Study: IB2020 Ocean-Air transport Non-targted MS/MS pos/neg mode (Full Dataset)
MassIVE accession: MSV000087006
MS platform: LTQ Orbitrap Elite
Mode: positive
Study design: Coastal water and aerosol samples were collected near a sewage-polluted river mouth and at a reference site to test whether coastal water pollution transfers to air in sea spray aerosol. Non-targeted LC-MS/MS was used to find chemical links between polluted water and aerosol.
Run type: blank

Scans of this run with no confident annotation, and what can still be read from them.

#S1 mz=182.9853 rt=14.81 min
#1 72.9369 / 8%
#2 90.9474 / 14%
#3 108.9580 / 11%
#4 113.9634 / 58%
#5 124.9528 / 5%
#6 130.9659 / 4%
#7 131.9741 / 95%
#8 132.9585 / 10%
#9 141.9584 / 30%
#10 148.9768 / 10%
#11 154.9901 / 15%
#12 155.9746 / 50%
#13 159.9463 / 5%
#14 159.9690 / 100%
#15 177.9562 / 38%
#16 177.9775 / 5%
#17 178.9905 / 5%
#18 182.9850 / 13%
Reads as inorganic or metal-containing ion. (p = 0.80)

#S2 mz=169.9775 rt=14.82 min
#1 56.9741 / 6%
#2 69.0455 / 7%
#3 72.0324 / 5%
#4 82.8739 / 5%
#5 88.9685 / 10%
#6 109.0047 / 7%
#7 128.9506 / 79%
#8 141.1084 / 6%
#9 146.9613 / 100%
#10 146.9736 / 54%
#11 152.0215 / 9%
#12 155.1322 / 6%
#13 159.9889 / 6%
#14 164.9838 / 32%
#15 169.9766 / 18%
Reads as inorganic or metal-containing ion. (p = 0.80)

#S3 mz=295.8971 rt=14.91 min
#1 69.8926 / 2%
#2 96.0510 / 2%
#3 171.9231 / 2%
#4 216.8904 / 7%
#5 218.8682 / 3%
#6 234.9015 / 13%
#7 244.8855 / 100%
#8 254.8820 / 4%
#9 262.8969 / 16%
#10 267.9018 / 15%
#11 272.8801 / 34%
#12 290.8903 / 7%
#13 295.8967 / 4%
Reads as inorganic or metal-containing ion. (p = 0.80)
